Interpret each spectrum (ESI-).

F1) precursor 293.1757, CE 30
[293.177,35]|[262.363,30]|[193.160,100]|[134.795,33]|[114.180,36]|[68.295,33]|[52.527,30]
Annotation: Composition C17H25O4-; not identified further. A better scan would help confirm this. RT = 331 s

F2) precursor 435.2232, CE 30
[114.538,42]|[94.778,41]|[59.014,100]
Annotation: Best ion formula, uncertain: C20H35O10-. A better scan would help confirm this. The spectrum may be mixed. RT = 331 s.
Peak assignments: m/z 59.014 C2H3O2-

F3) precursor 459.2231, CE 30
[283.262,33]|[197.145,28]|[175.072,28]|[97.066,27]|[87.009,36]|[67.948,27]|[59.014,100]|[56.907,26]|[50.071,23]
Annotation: No formula scored well. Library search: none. The spectrum may be mixed. RT = 331 s

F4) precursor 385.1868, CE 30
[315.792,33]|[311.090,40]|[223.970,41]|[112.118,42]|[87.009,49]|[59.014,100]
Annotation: Best ion formula, uncertain: C19H29O8-. A better scan would help confirm this. Some main peaks are unassigned, so the spectrum may be mixed. The spectrum may be mixed. RT = 331 s

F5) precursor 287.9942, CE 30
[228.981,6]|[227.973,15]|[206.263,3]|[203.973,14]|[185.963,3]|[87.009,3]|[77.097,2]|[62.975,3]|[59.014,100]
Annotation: Precursor loses C2H4O2 to 227.973. Formula candidates: C8H8N3O5P2- (69% of fragment height). Top candidate: [M-H]- of C8H9N3O5P2. Assuming C8H8N3O5P2-: fragments: 227.973 C6H4N3O3P2-, 203.973 C4H4N3O3P2-, 59.014 C2H3O2-. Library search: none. RT = 331 s

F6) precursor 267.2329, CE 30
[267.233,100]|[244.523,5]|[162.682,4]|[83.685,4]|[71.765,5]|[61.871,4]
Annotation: Composition C17H31O2-; not identified further. A better scan would help confirm this. RT = 331 s

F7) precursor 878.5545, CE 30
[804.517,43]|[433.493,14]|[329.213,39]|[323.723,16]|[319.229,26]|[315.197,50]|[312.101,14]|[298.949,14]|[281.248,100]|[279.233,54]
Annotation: Best ion formula, uncertain: C48H81NO11P-. RT = 332 s.
Peak assignments: m/z 279.233 C18H31O2-; m/z 281.248 C18H33O2-; m/z 312.101 C14H19NO5P-; m/z 315.197 C20H27O3-; m/z 329.213 C21H29O3-; m/z 804.517 C45H75NO9P-

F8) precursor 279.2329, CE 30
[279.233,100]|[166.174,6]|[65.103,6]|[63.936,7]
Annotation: Best ion formula, uncertain: C18H31O2-. A better scan would help confirm this. RT = 332 s

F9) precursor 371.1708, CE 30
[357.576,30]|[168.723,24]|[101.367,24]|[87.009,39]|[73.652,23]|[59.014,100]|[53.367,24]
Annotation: Composition C18H27O8-; not identified further. The spectrum may be mixed. RT = 332 s.
Peak assignments: m/z 59.014 C2H3O2-; m/z 87.009 C3H3O3-

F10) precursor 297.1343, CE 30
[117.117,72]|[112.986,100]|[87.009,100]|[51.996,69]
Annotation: Best ion formula, uncertain: C15H21O6-. A better scan would help confirm this. The spectrum may be mixed. RT = 332 s

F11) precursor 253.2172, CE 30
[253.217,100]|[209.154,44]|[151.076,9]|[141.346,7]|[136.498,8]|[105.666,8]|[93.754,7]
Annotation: Likely formula C16H30O2 ([M-H]-, ion C16H29O2-). The spectrum may be mixed. RT = 333 s.
Peak assignments: m/z 209.154 C13H21O2-; m/z 253.217 C16H29O2- precursor

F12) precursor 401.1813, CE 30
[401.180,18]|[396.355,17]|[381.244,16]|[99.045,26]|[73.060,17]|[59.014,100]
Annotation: Best ion formula, uncertain: C19H29O9-. The spectrum may be mixed. RT = 333 s.
Peak assignments: m/z 59.014 C2H3O2-; m/z 99.045 C5H7O2-; m/z 401.180 C19H29O9- precursor

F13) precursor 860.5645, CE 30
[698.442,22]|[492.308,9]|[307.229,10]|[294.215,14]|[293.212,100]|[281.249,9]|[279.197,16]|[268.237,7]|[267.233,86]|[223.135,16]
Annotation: Tentatively the lipid PC 36:3;O2 (C44H82NO10P, [M+HCOO]-). RT = 333 s.
Peak assignments: m/z 223.135 C13H19O3-; m/z 267.233 C17H31O2-; m/z 279.197 C17H27O3-; m/z 281.249 C18H33O2-; m/z 293.212 C18H29O3-; m/z 307.229 C19H31O3-; m/z 492.308 C24H47NO7P-; m/z 698.442 C37H65NO9P-

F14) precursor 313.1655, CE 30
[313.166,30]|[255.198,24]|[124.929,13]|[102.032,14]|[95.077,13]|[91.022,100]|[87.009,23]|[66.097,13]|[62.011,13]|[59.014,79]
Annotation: Best ion formula, uncertain: C16H25O6-. A better scan would help confirm this. The spectrum may be mixed. RT = 334 s

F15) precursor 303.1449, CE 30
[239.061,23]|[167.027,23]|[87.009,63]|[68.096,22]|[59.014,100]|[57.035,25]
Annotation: Best ion formula, uncertain: C14H23O7-. The spectrum may be mixed. RT = 334 s.
Peak assignments: m/z 57.035 C3H5O-; m/z 59.014 C2H3O2-; m/z 87.009 C3H3O3-

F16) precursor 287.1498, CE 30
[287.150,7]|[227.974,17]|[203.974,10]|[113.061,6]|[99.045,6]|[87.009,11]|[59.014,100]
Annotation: Best ion formula, uncertain: C14H23O6-. The spectrum may be mixed. RT = 334 s.
Peak assignments: m/z 59.014 C2H3O2-; m/z 87.009 C3H3O3-; m/z 99.045 C5H7O2-; m/z 113.061 C6H9O2-; m/z 287.150 C14H23O6- precursor

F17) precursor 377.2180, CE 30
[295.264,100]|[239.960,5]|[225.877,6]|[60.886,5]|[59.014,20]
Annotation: Best ion formula, uncertain: C18H33O8-. A better scan would help confirm this. Some main peaks are unassigned, so the spectrum may be mixed. The spectrum may be mixed. RT = 334 s

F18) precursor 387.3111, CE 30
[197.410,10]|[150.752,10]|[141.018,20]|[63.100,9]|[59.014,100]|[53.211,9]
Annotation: Best ion formula, uncertain: C22H43O5-. Another ion of the same compound would help confirm this. The spectrum may be mixed. RT = 334 s.
Peak assignments: m/z 59.014 C2H3O2-

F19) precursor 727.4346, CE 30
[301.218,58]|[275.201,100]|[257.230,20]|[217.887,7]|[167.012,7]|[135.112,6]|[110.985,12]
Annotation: Likely formula C42H65O8P ([M-H]-, ion C42H64O8P-). Likely class: Glycerophospholipids. RT = 334 s.
Chance of each structure for C42H65O8P [M-H]-: CCC=CCC=CCC=CCC=CCC=CCCCC(=O)OC(COC(=O)CCCCC=CCC=CCC=CCC=CCC)COP(=O)(O)OC: 0.30; CCC=CCC=CCC=CCC=CCC=CCCCC(=O)OCC(COP(=O)(O)OC)OC(=O)CCCCC=CCC=CCC=CCC=CCC (in silico): 0.08; something else: 0.62
Peak assignments: m/z 110.985 CH4O4P-; m/z 167.012 C4H8O5P-; m/z 275.201 C18H27O2-; m/z 301.218 C20H29O2-

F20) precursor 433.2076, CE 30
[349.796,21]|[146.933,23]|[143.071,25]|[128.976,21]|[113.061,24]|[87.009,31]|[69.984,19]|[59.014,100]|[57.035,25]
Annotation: Best ion formula, uncertain: C20H33O10-. The spectrum may be mixed. RT = 335 s.
Peak assignments: m/z 57.035 C3H5O-; m/z 59.014 C2H3O2-; m/z 87.009 C3H3O3-; m/z 113.061 C6H9O2-; m/z 143.071 C7H11O3-

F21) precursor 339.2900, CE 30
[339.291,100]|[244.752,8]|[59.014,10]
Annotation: Best ion formula, uncertain: C21H39O3-. A better scan would help confirm this. The spectrum may be mixed. RT = 335 s.
Peak assignments: m/z 59.014 C2H3O2-; m/z 339.291 C21H39O3- precursor

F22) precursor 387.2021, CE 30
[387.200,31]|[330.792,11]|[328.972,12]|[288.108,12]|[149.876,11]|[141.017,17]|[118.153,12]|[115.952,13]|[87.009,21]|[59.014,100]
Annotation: Best ion formula, uncertain: C19H31O8-. A better scan would help confirm this. The spectrum may be mixed. RT = 335 s.
Peak assignments: m/z 59.014 C2H3O2-; m/z 87.009 C3H3O3-; m/z 387.200 C19H31O8- precursor

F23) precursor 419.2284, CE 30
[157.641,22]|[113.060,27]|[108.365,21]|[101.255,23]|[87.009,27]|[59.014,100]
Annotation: Best ion formula, uncertain: C20H35O9-. The spectrum may be mixed. RT = 335 s.
Peak assignments: m/z 59.014 C2H3O2-; m/z 87.009 C3H3O3-; m/z 113.060 C6H9O2-

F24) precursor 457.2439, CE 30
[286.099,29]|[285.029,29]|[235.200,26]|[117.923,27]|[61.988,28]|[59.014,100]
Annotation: Best ion formula, uncertain: C23H37O9-. Another ion of the same compound would help confirm this. Some main peaks are unassigned, so the spectrum may be mixed. The spectrum may be mixed. RT = 335 s

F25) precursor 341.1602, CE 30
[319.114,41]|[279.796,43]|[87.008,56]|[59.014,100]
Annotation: Best ion formula, uncertain: C17H25O7-. The spectrum may be mixed. RT = 335 s.
Peak assignments: m/z 59.014 C2H3O2-; m/z 87.008 C3H3O3-

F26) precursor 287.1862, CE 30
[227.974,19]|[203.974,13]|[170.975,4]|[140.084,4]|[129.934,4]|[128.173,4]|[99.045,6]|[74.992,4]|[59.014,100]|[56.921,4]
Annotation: Best ion formula, uncertain: C15H27O5-. Another ion of the same compound would help confirm this. The spectrum may be mixed. RT = 335 s.
Peak assignments: m/z 59.014 C2H3O2-; m/z 99.045 C5H7O2-

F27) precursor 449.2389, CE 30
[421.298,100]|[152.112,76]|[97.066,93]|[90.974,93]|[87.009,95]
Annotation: Best ion formula, uncertain: C21H37O10-. Another ion of the same compound would help confirm this. Some main peaks are unassigned, so the spectrum may be mixed. RT = 336 s

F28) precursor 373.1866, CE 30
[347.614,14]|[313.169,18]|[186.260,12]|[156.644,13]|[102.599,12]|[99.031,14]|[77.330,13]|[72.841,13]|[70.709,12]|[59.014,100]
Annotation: Composition C18H29O8-; not identified further. RT = 336 s

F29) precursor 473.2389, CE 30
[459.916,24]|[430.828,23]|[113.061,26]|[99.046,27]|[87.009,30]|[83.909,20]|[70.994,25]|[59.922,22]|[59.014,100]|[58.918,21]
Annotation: Best ion formula, uncertain: C23H37O10-. The spectrum may be mixed. RT = 336 s.
Peak assignments: m/z 59.014 C2H3O2-; m/z 87.009 C3H3O3-; m/z 99.046 C5H7O2-; m/z 113.061 C6H9O2-

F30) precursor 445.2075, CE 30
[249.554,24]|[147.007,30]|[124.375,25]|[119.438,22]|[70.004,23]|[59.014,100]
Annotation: Best ion formula, uncertain: C21H33O10-. A better scan would help confirm this. Some main peaks are unassigned, so the spectrum may be mixed. The spectrum may be mixed. RT = 337 s

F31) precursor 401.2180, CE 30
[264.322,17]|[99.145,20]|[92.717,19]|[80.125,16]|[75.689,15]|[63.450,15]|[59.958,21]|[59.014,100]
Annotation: Best ion formula, uncertain: C20H33O8-. Some main peaks are unassigned, so the spectrum may be mixed. The spectrum may be mixed. RT = 337 s

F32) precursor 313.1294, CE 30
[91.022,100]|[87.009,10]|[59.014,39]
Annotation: Best ion formula, uncertain: C15H21O7-. Another ion of the same compound would help confirm this. Some main peaks are unassigned, so the spectrum may be mixed. The spectrum may be mixed. RT = 338 s

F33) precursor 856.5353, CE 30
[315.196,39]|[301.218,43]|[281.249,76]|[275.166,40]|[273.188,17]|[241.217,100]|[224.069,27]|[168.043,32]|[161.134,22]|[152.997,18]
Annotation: Best ion formula, uncertain: C45H79NO12P-. RT = 338 s.
Peak assignments: m/z 152.997 C3H6O5P-; m/z 161.134 C12H17-; m/z 168.043 C4H11NO4P-; m/z 224.069 C7H15NO5P-; m/z 241.217 C15H29O2-; m/z 275.166 C17H23O3-; m/z 281.249 C18H33O2-; m/z 301.218 C20H29O2-; m/z 315.196 C20H27O3-

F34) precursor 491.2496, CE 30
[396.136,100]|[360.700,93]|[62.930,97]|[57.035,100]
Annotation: Best ion formula, uncertain: C23H39O11-. Another ion of the same compound would help confirm this. Some main peaks are unassigned, so the spectrum may be mixed. The spectrum may be mixed. RT = 338 s

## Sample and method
Organism: Caenorhabditis elegans
Mass spectrometer: Thermo Orbitrap ID-X Tribrid
Study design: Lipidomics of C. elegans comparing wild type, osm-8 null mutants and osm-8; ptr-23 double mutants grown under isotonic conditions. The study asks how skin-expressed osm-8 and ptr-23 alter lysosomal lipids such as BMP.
Sample metadata: method: negative mode lipidomics, C18; medium: NGM plates with OP50, 51 mM NaCl; time: day 1 adult; material: whole worms (day 1 adults); genotype: wild type
Title: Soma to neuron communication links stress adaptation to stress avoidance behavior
